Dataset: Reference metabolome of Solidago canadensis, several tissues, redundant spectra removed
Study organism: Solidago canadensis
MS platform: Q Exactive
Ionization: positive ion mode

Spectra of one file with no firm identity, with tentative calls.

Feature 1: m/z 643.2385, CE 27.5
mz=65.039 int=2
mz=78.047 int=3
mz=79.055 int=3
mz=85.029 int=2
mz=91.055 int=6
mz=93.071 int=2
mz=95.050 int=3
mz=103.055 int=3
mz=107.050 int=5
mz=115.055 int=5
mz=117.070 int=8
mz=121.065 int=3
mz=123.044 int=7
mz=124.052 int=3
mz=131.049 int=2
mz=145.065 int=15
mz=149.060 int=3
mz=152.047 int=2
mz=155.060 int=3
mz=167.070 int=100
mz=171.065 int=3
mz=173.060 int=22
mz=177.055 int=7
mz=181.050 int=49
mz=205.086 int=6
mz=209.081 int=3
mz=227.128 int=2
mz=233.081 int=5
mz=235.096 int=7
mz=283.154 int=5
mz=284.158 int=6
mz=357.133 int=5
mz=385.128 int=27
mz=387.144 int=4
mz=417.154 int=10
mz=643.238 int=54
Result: C33H39O13+; most likely C33H38O13 as [M+H]+. No structure assigned. Confidence 0.74.
Peaks: 91.055 C7H7+; 107.050 C7H7O+; 115.055 C9H7+; 117.070 C9H9+; 123.044 C7H7O2+; 145.065 C10H9O+; 167.070 C9H11O3+; 173.060 C11H9O2+; 177.055 C10H9O3+; 181.050 C9H9O4+; 205.086 C12H13O3+; 233.081 C13H13O4+; 235.096 C13H15O4+; 283.154 C15H23O5+; 357.133 C20H21O6+; 385.128 C21H21O7+; 417.154 C22H25O8+; 643.238 C33H39O13+ precursor

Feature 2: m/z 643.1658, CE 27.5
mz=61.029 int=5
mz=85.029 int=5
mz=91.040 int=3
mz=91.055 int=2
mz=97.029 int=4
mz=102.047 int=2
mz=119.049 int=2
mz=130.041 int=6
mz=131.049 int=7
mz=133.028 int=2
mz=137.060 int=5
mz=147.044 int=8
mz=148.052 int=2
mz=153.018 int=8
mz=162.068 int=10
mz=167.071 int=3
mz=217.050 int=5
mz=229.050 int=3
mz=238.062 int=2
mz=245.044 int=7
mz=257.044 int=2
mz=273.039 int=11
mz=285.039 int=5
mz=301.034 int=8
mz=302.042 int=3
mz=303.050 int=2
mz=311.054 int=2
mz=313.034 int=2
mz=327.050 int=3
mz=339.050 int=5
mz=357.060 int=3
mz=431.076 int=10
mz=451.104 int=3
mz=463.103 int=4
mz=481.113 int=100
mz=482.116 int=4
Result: Tentatively COc1cc(C2Oc3cc(-c4oc5cc(O)cc(O)c5c(=O)c4OC4OC(CO)C(O)C(O)C4O)ccc3OC2CO)ccc1O or a related isomer (C31H30O15, [M+H]+). Confidence 0.51.
Possible structures for C31H30O15 [M+H]+ (probability): 0.11 COc1cc(C2Oc3cc(-c4oc5cc(O)cc(O)c5c(=O)c4OC4OC(CO)C(O)C(O)C4O)ccc3OC2CO)ccc1O; 0.03 COc1cc(C2Oc3cc(-c4oc5cc(O)cc(O)c5c(=O)c4O)ccc3OC2COC2OC(CO)C(O)C(O)C2O)ccc1O (in silico); 0.86 something else
Peaks: 61.029 C2H5O2+; 85.029 C4H5O2+; 131.049 C9H7O+; 137.060 C8H9O2+; 147.044 C9H7O2+; 153.018 C7H5O4+; 162.068 C10H10O2+•; 217.050 C12H9O4+; 245.044 C13H9O5+; 273.039 C14H9O6+; 285.039 C15H9O6+; 301.034 C15H9O7+; 339.050 C18H11O7+; 431.076 C24H15O8+; 481.113 C25H21O10+ (loss of C6H10O5)

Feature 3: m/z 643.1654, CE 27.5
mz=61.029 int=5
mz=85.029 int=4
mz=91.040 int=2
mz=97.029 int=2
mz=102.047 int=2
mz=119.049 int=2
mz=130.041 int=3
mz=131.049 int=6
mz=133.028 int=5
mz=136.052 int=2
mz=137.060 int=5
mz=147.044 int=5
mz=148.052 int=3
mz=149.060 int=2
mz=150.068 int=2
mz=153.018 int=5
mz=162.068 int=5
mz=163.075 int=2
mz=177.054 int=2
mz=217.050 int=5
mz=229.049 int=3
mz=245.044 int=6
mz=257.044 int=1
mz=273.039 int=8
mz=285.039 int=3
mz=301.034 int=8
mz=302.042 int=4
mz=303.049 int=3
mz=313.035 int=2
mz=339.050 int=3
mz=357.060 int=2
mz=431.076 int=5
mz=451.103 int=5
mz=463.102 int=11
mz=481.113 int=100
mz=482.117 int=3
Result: Tentatively COc1cc(C2Oc3cc(-c4oc5cc(O)cc(O)c5c(=O)c4OC4OC(CO)C(O)C(O)C4O)ccc3OC2CO)ccc1O or a related isomer (C31H30O15, [M+H]+). Confidence 0.51.
Possible structures for C31H30O15 [M+H]+ (probability): 0.11 COc1cc(C2Oc3cc(-c4oc5cc(O)cc(O)c5c(=O)c4OC4OC(CO)C(O)C(O)C4O)ccc3OC2CO)ccc1O; 0.03 COc1cc(C2Oc3cc(-c4oc5cc(O)cc(O)c5c(=O)c4O)ccc3OC2COC2OC(CO)C(O)C(O)C2O)ccc1O (in silico); 0.86 something else
Peaks: 61.029 C2H5O2+; 85.029 C4H5O2+; 131.049 C9H7O+; 133.028 C8H5O2+; 137.060 C8H9O2+; 147.044 C9H7O2+; 153.018 C7H5O4+; 217.050 C12H9O4+; 245.044 C13H9O5+; 273.039 C14H9O6+; 301.034 C15H9O7+; 431.076 C24H15O8+; 451.103 C24H19O9+ (loss of C7H12O6); 463.102 C25H19O9+ (loss of C6H12O6); 481.113 C25H21O10+ (loss of C6H10O5)

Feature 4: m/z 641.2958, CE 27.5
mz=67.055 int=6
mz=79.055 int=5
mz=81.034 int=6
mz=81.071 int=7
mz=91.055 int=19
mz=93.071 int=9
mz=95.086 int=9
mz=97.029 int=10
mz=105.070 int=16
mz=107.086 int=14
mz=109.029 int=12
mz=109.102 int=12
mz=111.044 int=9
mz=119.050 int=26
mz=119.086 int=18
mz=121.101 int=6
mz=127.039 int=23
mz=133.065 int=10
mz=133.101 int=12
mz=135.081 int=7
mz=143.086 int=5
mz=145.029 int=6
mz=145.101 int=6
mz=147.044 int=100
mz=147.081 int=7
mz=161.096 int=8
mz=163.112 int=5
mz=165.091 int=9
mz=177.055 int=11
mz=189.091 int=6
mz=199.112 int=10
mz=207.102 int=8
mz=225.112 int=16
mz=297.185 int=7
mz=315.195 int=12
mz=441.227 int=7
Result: Ion formula probably C35H45O11+. Confidence 0.86.
Peaks: 67.055 C5H7+; 79.055 C6H7+; 81.034 C5H5O+; 81.071 C6H9+; 91.055 C7H7+; 93.071 C7H9+; 95.086 C7H11+; 97.029 C5H5O2+; 105.070 C8H9+; 107.086 C8H11+; 109.029 C6H5O2+; 109.102 C8H13+; 111.044 C6H7O2+; 119.050 C8H7O+; 119.086 C9H11+; 121.101 C9H13+; 127.039 C6H7O3+; 133.065 C9H9O+; 133.101 C10H13+; 135.081 C9H11O+; 143.086 C11H11+; 145.029 C9H5O2+; 145.101 C11H13+; 147.044 C9H7O2+; 147.081 C10H11O+; 161.096 C11H13O+; 163.112 C11H15O+; 165.091 C10H13O2+; 177.055 C10H9O3+; 189.091 C12H13O2+; 199.112 C14H15O+; 207.102 C12H15O3+; 225.112 C12H17O4+; 297.185 C20H25O2+; 315.195 C20H27O3+; 441.227 C26H33O6+

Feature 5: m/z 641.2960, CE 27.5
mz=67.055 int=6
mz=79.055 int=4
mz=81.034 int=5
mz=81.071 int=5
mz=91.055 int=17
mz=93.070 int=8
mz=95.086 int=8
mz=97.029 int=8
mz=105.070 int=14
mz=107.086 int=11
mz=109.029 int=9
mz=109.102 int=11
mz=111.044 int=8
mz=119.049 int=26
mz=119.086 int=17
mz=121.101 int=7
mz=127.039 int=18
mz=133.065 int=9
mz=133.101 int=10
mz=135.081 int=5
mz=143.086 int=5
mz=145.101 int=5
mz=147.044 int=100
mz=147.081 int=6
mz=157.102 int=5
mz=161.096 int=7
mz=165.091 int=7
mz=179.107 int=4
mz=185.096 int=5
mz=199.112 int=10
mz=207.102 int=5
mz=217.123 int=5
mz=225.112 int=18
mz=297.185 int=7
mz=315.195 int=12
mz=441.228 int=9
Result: Ion formula probably C35H45O11+. Confidence 0.86.
Peaks: 67.055 C5H7+; 79.055 C6H7+; 81.034 C5H5O+; 81.071 C6H9+; 91.055 C7H7+; 93.070 C7H9+; 95.086 C7H11+; 97.029 C5H5O2+; 105.070 C8H9+; 107.086 C8H11+; 109.029 C6H5O2+; 109.102 C8H13+; 111.044 C6H7O2+; 119.049 C8H7O+; 119.086 C9H11+; 121.101 C9H13+; 127.039 C6H7O3+; 133.065 C9H9O+; 133.101 C10H13+; 135.081 C9H11O+; 143.086 C11H11+; 145.101 C11H13+; 147.044 C9H7O2+; 147.081 C10H11O+; 157.102 C12H13+; 161.096 C11H13O+; 165.091 C10H13O2+; 179.107 C11H15O2+; 185.096 C13H13O+; 199.112 C14H15O+; 207.102 C12H15O3+; 217.123 C14H17O2+; 225.112 C12H17O4+; 297.185 C20H25O2+; 315.195 C20H27O3+; 441.228 C26H33O6+

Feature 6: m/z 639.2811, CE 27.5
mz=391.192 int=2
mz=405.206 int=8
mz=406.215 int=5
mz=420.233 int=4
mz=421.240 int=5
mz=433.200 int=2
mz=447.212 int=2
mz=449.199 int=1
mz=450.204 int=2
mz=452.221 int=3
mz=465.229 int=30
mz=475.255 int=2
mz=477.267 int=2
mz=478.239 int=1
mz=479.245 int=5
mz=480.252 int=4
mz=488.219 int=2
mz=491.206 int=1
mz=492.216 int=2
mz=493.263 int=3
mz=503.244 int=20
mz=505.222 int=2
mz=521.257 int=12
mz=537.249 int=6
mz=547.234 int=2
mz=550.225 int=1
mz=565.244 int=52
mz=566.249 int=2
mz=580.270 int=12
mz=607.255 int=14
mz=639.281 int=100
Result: Ion formula probably C36H39N4O7+. Confidence 0.61.
Peaks: 420.233 C30H30NO+; 450.204 C25H28N3O5+ (loss of C11H11NO2); 488.219 C28H30N3O5+ (loss of C8H9NO2); 537.249 C32H33N4O4+ (loss of C4H6O3); 565.244 C33H33N4O5+ (loss of C3H6O2); 607.255 C35H35N4O6+ (loss of CH4O); 639.281 C36H39N4O7+ precursor

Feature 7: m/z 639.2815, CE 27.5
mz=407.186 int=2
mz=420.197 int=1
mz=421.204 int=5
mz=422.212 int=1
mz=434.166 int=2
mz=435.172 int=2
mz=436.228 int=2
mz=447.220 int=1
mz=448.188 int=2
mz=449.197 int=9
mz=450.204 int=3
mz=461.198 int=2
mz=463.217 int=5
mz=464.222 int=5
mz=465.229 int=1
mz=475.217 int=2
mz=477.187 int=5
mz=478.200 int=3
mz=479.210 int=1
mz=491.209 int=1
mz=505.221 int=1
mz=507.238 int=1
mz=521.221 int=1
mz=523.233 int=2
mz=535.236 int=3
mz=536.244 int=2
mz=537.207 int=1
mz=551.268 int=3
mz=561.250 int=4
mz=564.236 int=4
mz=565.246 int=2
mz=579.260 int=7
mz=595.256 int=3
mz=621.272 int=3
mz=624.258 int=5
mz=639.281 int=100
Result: C36H39N4O7+; most likely C36H38N4O7 as [M+H]+. No structure assigned. Confidence 0.80.
Peaks: 407.186 C25H27O5+; 420.197 C29H26NO2+; 421.204 C27H25N4O+; 422.212 C29H28NO2+; 434.166 C33H22O+•; 435.172 C28H23N2O3+; 436.228 C30H30NO2+; 448.188 C25H26N3O5+ (loss of C11H13NO2); 450.204 C25H28N3O5+ (loss of C11H11NO2); 463.217 C34H27N2+ (loss of C2H12N2O7); 464.222 C31H30NO3+ (loss of C5H9N3O4); 475.217 C35H27N2+ (loss of CH12N2O7); 505.221 C28H31N3O6+•; 523.233 C28H33N3O7+•; 535.236 C32H31N4O4+ (loss of C4H8O3); 536.244 C34H34NO5+ (loss of C2H5N3O2); 537.207 C35H27N3O3+•; 561.250 C34H33N4O4+ (loss of C2H6O3); 565.246 C33H33N4O5+ (loss of C3H6O2); 579.260 C34H35N4O5+ (loss of C2H4O2); 595.256 C34H35N4O6+ (loss of C2H4O); 621.272 C36H37N4O6+ (loss of H2O); 624.258 C35H36N4O7+•; 639.281 C36H39N4O7+ precursor

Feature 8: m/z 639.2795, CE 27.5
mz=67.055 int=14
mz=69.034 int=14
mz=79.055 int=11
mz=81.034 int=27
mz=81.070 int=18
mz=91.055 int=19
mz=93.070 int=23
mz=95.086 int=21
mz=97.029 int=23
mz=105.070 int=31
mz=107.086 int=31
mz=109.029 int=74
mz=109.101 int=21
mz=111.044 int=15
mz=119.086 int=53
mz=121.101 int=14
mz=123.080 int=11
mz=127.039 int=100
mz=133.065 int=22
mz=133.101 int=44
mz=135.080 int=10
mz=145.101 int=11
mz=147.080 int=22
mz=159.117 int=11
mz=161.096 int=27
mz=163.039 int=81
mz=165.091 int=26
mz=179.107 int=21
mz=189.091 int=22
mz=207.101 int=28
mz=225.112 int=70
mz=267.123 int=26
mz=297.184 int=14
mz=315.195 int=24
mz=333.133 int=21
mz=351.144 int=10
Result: Tentative formulas, best first: C35H43O11+, score 0.62; C28H48O14P+, score 0.13. Top candidate: [M+H]+ of C35H42O11. Under C35H43O11+: peaks explained: 351.144 C18H23O7+, 315.195 C20H27O3+, 267.123 C14H19O5+, 225.112 C12H17O4+, 207.101 C12H15O3+, 189.091 C12H13O2+, 179.107 C11H15O2+, 165.091 C10H13O2+, 163.039 C9H7O3+, 161.096 C11H13O+, 159.117 C12H15+, 147.080 C10H11O+, 145.101 C11H13+, 135.080 C9H11O+, 133.101 C10H13+, 133.065 C9H9O+, 127.039 C6H7O3+, 123.080 C8H11O+, 121.101 C9H13+, 119.086 C9H11+, 111.044 C6H7O2+, 109.101 C8H13+, 109.029 C6H5O2+, 107.086 C8H11+, 105.070 C8H9+, 97.029 C5H5O2+, 95.086 C7H11+, 93.070 C7H9+, 91.055 C7H7+, 81.070 C6H9+, 81.034 C5H5O+, 79.055 C6H7+, 69.034 C4H5O+, 67.055 C5H7+. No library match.

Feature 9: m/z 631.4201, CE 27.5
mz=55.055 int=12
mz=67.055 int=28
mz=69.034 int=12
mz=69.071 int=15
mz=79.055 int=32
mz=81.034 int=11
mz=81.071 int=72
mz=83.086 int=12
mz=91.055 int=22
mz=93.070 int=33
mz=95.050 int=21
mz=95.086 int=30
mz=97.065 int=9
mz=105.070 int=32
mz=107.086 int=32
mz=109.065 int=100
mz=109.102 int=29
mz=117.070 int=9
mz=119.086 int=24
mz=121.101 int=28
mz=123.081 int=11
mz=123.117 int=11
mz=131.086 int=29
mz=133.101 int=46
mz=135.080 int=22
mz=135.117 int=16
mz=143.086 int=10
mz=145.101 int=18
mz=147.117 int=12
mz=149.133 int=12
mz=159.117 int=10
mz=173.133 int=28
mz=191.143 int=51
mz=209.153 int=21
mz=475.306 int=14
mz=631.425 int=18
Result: Tentative formulas, best first: C37H59O8+, score 0.73. Top candidate: [M+H]+ of C37H58O8. Under C37H59O8+: peaks explained: 475.306 C28H43O6+, 209.153 C13H21O2+, 191.143 C13H19O+, 173.133 C13H17+, 159.117 C12H15+, 149.133 C11H17+, 147.117 C11H15+, 145.101 C11H13+, 143.086 C11H11+, 135.117 C10H15+, 135.080 C9H11O+, 133.101 C10H13+, 131.086 C10H11+, 123.117 C9H15+, 123.081 C8H11O+, 121.101 C9H13+, 119.086 C9H11+, 117.070 C9H9+, 109.102 C8H13+, 109.065 C7H9O+, 107.086 C8H11+, 105.070 C8H9+, 97.065 C6H9O+, 95.086 C7H11+, 95.050 C6H7O+, 93.070 C7H9+, 91.055 C7H7+, 83.086 C6H11+, 81.071 C6H9+, 81.034 C5H5O+, 79.055 C6H7+, 69.071 C5H9+, 69.034 C4H5O+, 67.055 C5H7+, 55.055 C4H7+. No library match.

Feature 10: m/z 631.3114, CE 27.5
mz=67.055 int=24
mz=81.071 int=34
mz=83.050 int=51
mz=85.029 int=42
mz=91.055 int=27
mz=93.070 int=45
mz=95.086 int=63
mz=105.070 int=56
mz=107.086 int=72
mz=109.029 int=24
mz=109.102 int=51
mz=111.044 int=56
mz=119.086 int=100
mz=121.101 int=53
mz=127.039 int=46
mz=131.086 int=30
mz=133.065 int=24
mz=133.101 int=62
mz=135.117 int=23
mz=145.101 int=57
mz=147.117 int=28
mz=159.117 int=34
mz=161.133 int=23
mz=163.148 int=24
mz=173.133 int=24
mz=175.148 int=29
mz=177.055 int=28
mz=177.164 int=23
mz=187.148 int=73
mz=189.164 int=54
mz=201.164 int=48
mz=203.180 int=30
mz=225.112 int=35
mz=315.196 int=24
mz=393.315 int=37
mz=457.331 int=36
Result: Ion formula probably C34H47O11+. Confidence 0.83.
Peaks: 67.055 C5H7+; 81.071 C6H9+; 83.050 C5H7O+; 85.029 C4H5O2+; 91.055 C7H7+; 93.070 C7H9+; 95.086 C7H11+; 105.070 C8H9+; 107.086 C8H11+; 109.029 C6H5O2+; 109.102 C8H13+; 111.044 C6H7O2+; 119.086 C9H11+; 121.101 C9H13+; 127.039 C6H7O3+; 131.086 C10H11+; 133.065 C9H9O+; 133.101 C10H13+; 135.117 C10H15+; 145.101 C11H13+; 147.117 C11H15+; 159.117 C12H15+; 161.133 C12H17+; 163.148 C12H19+; 173.133 C13H17+; 175.148 C13H19+; 177.055 C10H9O3+; 177.164 C13H21+; 187.148 C14H19+; 189.164 C14H21+; 201.164 C15H21+; 203.180 C15H23+; 225.112 C12H17O4+; 315.196 C20H27O3+; 393.315 C28H41O+

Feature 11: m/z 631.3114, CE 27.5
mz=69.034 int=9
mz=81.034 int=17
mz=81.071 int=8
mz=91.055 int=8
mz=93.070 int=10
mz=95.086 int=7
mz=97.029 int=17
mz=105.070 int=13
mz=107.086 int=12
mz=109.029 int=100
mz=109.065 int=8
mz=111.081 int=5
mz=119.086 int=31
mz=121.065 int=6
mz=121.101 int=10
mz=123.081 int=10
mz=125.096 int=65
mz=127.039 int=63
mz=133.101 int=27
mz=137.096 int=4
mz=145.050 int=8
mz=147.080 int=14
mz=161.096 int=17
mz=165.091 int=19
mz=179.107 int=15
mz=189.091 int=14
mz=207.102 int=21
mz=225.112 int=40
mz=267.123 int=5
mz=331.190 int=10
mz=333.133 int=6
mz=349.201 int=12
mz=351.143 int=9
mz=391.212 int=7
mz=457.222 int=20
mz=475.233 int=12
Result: Ion formula probably C34H47O11+. Confidence 0.86.
Peaks: 69.034 C4H5O+; 81.034 C5H5O+; 81.071 C6H9+; 91.055 C7H7+; 93.070 C7H9+; 95.086 C7H11+; 97.029 C5H5O2+; 105.070 C8H9+; 107.086 C8H11+; 109.029 C6H5O2+; 109.065 C7H9O+; 111.081 C7H11O+; 119.086 C9H11+; 121.065 C8H9O+; 121.101 C9H13+; 123.081 C8H11O+; 125.096 C8H13O+; 127.039 C6H7O3+; 133.101 C10H13+; 137.096 C9H13O+; 145.050 C6H9O4+; 147.080 C10H11O+; 161.096 C11H13O+; 165.091 C10H13O2+; 179.107 C11H15O2+; 189.091 C12H13O2+; 207.102 C12H15O3+; 225.112 C12H17O4+; 267.123 C14H19O5+; 331.190 C20H27O4+; 333.133 C18H21O6+; 349.201 C20H29O5+; 351.143 C18H23O7+; 391.212 C22H31O6+; 457.222 C26H33O7+ (loss of C8H14O4); 475.233 C26H35O8+ (loss of C8H12O3)

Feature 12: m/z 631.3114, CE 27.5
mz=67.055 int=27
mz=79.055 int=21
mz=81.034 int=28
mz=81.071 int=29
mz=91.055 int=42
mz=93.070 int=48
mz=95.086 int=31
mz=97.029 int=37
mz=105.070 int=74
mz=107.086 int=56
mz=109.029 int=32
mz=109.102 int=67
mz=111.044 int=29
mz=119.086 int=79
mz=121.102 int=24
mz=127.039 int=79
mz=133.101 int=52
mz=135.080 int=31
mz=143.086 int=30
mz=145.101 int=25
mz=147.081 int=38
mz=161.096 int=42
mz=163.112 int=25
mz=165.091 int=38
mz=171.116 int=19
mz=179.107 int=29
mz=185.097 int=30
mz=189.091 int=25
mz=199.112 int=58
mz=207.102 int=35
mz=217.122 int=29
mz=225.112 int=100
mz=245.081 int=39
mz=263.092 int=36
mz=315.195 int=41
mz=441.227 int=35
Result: Ion formula probably C34H47O11+. Confidence 0.78.
Peaks: 67.055 C5H7+; 79.055 C6H7+; 81.034 C5H5O+; 81.071 C6H9+; 91.055 C7H7+; 93.070 C7H9+; 95.086 C7H11+; 97.029 C5H5O2+; 105.070 C8H9+; 107.086 C8H11+; 109.029 C6H5O2+; 109.102 C8H13+; 111.044 C6H7O2+; 119.086 C9H11+; 121.102 C9H13+; 127.039 C6H7O3+; 133.101 C10H13+; 135.080 C9H11O+; 143.086 C11H11+; 145.101 C11H13+; 147.081 C10H11O+; 161.096 C11H13O+; 163.112 C11H15O+; 165.091 C10H13O2+; 171.116 C13H15+; 179.107 C11H15O2+; 185.097 C13H13O+; 189.091 C12H13O2+; 199.112 C14H15O+; 207.102 C12H15O3+; 217.122 C14H17O2+; 225.112 C12H17O4+; 245.081 C14H13O4+; 263.092 C14H15O5+; 441.227 C26H33O6+ (loss of C8H14O5)

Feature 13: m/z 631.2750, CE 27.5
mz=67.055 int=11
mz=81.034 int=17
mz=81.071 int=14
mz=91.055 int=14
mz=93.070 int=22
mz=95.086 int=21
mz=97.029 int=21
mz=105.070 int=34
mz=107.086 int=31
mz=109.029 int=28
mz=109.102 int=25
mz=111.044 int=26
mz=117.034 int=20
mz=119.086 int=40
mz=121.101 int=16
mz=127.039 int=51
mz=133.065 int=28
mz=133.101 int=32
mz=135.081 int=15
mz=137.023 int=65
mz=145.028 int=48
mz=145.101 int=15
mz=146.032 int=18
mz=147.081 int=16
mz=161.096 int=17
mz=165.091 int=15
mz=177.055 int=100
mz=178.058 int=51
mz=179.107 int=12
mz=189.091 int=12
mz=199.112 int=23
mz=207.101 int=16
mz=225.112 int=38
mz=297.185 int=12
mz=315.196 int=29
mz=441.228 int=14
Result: Low-mass fragments fit 145.101 C11H13+, 135.081 C9H11O+, 133.101 C10H13+, 127.039 C6H7O3+, 121.101 C9H13+, 119.086 C9H11+, 111.044 C6H7O2+, 109.102 C8H13+, 109.029 C6H5O2+, 107.086 C8H11+, 105.070 C8H9+, 97.029 C5H5O2+, 95.086 C7H11+, 93.070 C7H9+, 91.055 C7H7+, 81.071 C6H9+, 81.034 C5H5O+. Formula: undetermined. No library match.

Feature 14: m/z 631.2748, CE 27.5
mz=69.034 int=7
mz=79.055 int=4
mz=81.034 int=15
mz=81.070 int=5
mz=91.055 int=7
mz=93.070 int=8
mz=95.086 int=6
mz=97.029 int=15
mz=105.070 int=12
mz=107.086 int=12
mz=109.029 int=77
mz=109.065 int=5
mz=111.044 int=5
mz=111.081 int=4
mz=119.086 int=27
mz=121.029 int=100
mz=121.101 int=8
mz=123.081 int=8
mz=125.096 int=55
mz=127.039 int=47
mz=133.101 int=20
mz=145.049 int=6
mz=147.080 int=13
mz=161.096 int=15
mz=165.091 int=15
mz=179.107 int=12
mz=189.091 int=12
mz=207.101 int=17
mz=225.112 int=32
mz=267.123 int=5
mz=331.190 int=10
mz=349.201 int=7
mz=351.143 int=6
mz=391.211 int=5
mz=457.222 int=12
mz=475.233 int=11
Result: Ion formula probably C33H43O12+. Confidence 0.76.
Peaks: 69.034 C4H5O+; 81.034 C5H5O+; 81.070 C6H9+; 91.055 C7H7+; 93.070 C7H9+; 95.086 C7H11+; 97.029 C5H5O2+; 105.070 C8H9+; 107.086 C8H11+; 109.029 C6H5O2+; 109.065 C7H9O+; 111.044 C6H7O2+; 119.086 C9H11+; 121.029 C7H5O2+; 121.101 C9H13+; 123.081 C8H11O+; 125.096 C8H13O+; 127.039 C6H7O3+; 133.101 C10H13+; 145.049 C6H9O4+; 147.080 C10H11O+; 161.096 C11H13O+; 165.091 C10H13O2+; 179.107 C11H15O2+; 189.091 C12H13O2+; 207.101 C12H15O3+; 225.112 C12H17O4+; 267.123 C14H19O5+; 331.190 C20H27O4+; 349.201 C20H29O5+; 351.143 C18H23O7+; 391.211 C22H31O6+; 457.222 C26H33O7+ (loss of C7H10O5); 475.233 C26H35O8+ (loss of C7H8O4)

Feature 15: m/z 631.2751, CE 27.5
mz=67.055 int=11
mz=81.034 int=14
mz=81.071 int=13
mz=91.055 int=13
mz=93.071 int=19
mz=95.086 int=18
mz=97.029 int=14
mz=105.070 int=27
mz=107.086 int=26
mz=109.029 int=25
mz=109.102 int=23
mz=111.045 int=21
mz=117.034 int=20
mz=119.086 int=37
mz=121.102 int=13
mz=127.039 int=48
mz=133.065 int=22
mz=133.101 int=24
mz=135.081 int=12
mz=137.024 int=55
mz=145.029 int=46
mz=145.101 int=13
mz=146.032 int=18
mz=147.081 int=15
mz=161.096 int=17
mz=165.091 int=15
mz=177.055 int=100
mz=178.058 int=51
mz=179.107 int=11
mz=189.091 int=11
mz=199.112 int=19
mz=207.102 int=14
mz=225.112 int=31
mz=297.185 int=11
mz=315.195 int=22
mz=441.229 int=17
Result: Low-mass fragments fit 145.101 C11H13+, 135.081 C9H11O+, 133.101 C10H13+, 127.039 C6H7O3+, 121.102 C9H13+, 119.086 C9H11+, 111.045 C6H7O2+, 109.102 C8H13+, 109.029 C6H5O2+, 107.086 C8H11+, 105.070 C8H9+, 97.029 C5H5O2+, 95.086 C7H11+, 93.071 C7H9+, 91.055 C7H7+, 81.071 C6H9+, 81.034 C5H5O+. Formula: undetermined. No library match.

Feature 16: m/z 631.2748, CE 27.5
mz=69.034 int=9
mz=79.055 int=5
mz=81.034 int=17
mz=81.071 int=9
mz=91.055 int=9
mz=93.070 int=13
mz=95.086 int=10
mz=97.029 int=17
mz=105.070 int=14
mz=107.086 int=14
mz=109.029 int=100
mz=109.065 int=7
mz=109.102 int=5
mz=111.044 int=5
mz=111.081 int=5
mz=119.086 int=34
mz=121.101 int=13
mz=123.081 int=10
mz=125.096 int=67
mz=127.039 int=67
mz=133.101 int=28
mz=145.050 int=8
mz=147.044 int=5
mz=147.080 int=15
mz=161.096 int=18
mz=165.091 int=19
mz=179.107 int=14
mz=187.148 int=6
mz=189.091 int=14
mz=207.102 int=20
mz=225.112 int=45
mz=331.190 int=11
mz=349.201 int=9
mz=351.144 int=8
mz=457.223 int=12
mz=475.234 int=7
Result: Ion formula probably C33H43O12+. Confidence 0.76.
Peaks: 69.034 C4H5O+; 79.055 C6H7+; 81.034 C5H5O+; 81.071 C6H9+; 91.055 C7H7+; 93.070 C7H9+; 95.086 C7H11+; 97.029 C5H5O2+; 105.070 C8H9+; 107.086 C8H11+; 109.029 C6H5O2+; 109.065 C7H9O+; 109.102 C8H13+; 111.044 C6H7O2+; 111.081 C7H11O+; 119.086 C9H11+; 121.101 C9H13+; 123.081 C8H11O+; 125.096 C8H13O+; 127.039 C6H7O3+; 133.101 C10H13+; 145.050 C6H9O4+; 147.044 C9H7O2+; 147.080 C10H11O+; 161.096 C11H13O+; 165.091 C10H13O2+; 179.107 C11H15O2+; 187.148 C14H19+; 189.091 C12H13O2+; 207.102 C12H15O3+; 225.112 C12H17O4+; 331.190 C20H27O4+; 349.201 C20H29O5+; 351.144 C18H23O7+; 457.223 C26H33O7+ (loss of C7H10O5); 475.234 C26H35O8+ (loss of C7H8O4)
